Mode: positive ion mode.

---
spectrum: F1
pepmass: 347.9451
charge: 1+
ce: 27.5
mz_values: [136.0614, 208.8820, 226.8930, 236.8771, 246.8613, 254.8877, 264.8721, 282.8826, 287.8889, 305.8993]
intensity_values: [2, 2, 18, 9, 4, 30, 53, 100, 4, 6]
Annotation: Reads as inorganic or metal-containing ion. (p = 0.80). Retention time: 9 s.

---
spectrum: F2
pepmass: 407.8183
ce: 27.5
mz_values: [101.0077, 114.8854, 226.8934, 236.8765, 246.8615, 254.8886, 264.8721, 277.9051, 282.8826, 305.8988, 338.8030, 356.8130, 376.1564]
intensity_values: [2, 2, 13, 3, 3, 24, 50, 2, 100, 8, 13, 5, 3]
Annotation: Reads as inorganic or metal-containing ion. (p = 0.80). Retention time: 8 s.

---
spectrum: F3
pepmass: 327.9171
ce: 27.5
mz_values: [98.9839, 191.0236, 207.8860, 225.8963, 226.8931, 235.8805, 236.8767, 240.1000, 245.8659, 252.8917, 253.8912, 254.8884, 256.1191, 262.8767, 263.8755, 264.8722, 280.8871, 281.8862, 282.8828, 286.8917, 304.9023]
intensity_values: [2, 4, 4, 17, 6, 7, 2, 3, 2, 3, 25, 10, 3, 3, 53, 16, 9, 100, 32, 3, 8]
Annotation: Reads as inorganic or metal-containing ion. (p = 0.80). Retention time: 10 s.

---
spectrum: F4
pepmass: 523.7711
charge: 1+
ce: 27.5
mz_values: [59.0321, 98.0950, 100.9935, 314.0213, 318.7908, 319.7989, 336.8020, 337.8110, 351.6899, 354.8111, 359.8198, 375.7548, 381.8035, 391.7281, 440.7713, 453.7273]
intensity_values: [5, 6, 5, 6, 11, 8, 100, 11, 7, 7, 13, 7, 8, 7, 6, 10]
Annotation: Reads as inorganic or metal-containing ion. (p = 0.80). Retention time: 12 s.

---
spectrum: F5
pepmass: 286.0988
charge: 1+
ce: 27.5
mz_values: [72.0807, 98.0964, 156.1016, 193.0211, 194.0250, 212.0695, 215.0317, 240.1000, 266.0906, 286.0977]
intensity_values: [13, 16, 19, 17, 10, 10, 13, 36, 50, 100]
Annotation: Small ions: 72.0807 C4H10N+. Retention time: 2 s.

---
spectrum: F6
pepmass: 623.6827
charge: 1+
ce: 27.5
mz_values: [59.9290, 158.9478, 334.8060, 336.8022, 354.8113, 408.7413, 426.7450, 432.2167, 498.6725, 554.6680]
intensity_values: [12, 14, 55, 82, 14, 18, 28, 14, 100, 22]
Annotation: Reads as inorganic or metal-containing ion. (p = 0.80). Retention time: 12 s.

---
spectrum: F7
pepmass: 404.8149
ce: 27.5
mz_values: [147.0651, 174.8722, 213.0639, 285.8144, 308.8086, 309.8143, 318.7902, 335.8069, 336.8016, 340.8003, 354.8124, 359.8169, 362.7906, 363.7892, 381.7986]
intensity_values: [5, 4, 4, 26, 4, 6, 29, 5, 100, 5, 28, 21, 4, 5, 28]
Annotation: Reads as inorganic or metal-containing ion. (p = 0.80). Retention time: 9 s.

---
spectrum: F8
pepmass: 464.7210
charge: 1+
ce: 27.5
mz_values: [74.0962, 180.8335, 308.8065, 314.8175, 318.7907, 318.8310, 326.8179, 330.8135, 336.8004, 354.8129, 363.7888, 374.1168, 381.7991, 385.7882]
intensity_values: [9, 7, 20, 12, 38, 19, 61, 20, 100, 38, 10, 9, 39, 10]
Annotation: Reads as inorganic or metal-containing ion. (p = 0.80). Retention time: 11 s.

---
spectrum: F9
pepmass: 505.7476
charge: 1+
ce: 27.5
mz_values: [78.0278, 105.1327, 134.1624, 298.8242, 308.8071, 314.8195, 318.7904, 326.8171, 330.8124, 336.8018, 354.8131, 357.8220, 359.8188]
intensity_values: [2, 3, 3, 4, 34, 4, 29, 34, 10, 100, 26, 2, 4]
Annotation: Reads as inorganic or metal-containing ion. (p = 0.80). Retention time: 9 s.

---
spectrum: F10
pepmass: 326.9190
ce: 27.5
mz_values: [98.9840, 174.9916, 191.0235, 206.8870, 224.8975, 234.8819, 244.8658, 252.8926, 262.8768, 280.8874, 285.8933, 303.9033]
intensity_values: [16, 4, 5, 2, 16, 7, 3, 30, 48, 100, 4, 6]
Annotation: Reads as inorganic or metal-containing ion. (p = 0.80). Retention time: 9 s.

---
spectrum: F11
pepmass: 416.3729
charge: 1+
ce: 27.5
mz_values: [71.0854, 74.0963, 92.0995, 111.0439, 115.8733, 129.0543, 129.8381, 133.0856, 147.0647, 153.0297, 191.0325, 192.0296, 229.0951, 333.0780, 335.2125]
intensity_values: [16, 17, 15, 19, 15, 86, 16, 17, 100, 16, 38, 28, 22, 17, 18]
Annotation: Ion formula probably C24H50NO4+. Class: Fatty Acyls. (p = 0.79). Retention time: 2 s.
Assigned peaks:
- 147.0647 = C6H11O4+
- 129.0543 = C6H9O3+
- 111.0439 = C6H7O2+
- 71.0854 = C5H11+

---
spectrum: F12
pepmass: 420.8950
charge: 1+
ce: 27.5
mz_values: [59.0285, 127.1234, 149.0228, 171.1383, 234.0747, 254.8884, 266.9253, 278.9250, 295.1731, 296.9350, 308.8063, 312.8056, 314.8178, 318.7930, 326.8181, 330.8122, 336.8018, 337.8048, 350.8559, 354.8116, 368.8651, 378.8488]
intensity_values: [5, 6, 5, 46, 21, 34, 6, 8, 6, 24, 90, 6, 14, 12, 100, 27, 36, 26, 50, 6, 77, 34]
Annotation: Reads as inorganic or metal-containing ion. (p = 0.80). Retention time: 10 s.

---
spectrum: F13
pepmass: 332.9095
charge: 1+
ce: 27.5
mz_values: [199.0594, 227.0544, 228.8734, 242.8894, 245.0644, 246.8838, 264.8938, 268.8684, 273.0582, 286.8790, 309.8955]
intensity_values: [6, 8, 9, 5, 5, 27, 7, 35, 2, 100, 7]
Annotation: Reads as inorganic or metal-containing ion. (p = 0.80). Retention time: 12 s.

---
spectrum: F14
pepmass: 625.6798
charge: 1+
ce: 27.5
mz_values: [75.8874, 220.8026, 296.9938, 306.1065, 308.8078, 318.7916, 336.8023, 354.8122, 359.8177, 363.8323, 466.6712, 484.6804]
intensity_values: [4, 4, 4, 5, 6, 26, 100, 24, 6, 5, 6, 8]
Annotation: Reads as inorganic or metal-containing ion. (p = 0.65). Retention time: 11 s.

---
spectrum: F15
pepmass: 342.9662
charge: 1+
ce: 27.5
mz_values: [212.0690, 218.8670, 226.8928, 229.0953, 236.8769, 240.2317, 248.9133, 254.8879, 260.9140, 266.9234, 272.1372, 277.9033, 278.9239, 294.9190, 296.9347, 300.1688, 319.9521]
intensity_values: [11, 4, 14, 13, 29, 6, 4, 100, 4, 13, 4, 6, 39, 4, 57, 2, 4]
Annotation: Reads as inorganic or metal-containing ion. (p = 0.80). Retention time: 10 s.

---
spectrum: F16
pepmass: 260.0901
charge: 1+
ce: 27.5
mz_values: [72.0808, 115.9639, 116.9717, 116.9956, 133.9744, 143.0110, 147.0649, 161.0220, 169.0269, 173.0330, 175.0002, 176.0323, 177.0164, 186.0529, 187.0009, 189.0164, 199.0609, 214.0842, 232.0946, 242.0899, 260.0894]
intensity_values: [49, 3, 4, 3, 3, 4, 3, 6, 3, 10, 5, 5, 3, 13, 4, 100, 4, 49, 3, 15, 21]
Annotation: Precursor loses CH2O2 to 214.0842. Small ions: 72.0808 C4H10N+. Retention time: 2 s.

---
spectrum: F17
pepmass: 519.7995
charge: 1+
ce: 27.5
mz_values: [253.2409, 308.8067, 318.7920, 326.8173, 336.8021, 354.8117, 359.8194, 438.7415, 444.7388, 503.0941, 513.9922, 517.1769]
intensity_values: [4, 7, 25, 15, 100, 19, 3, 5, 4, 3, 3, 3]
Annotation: Reads as inorganic or metal-containing ion. (p = 0.80). Retention time: 10 s.

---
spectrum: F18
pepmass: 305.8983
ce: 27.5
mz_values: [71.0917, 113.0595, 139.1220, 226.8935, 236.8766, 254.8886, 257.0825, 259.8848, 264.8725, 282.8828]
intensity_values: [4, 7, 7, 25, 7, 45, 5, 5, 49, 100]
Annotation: Reads as inorganic or metal-containing ion. (p = 0.80). Retention time: 9 s.

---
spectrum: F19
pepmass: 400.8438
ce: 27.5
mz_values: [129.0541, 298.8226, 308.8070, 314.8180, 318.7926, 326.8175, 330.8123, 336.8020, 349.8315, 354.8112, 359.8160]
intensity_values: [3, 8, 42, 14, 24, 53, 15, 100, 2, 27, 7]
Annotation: Reads as inorganic or metal-containing ion. (p = 0.80). Retention time: 9 s.

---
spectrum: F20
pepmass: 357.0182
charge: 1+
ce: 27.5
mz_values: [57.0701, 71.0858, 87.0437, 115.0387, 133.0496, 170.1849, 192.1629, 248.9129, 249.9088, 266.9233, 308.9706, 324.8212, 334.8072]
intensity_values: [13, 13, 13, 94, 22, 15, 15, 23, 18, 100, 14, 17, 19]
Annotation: Small ions: 133.0496 C5H9O4+, 115.0387 C5H7O3+, 87.0437 C4H7O2+, 71.0858 C5H11+, 57.0701 C4H9+. Retention time: 14 s.

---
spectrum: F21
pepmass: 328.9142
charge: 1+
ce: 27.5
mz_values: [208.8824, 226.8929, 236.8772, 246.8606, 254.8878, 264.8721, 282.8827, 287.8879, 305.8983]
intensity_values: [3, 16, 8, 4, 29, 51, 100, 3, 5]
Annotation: Reads as inorganic or metal-containing ion. (p = 0.80). Retention time: 17 s.

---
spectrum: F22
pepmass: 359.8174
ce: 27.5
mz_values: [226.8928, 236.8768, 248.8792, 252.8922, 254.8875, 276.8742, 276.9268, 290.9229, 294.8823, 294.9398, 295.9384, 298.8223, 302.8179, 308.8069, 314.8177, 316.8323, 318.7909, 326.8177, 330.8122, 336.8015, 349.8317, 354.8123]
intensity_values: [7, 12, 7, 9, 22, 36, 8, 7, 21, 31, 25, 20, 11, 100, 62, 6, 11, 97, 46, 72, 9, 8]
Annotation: Reads as inorganic or metal-containing ion. (p = 0.80). Retention time: 9 s.

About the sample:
Instrument: Thermo Q Exactive Orbitrap
Run type: pooled QC
Method: positive mode
Run details: chromatography: Reversed phase; Imtakt Cadenza CD-C18 (150 x 2.1mm, 3um); genotype: WT; sample source: Heart; material: Heart
Project: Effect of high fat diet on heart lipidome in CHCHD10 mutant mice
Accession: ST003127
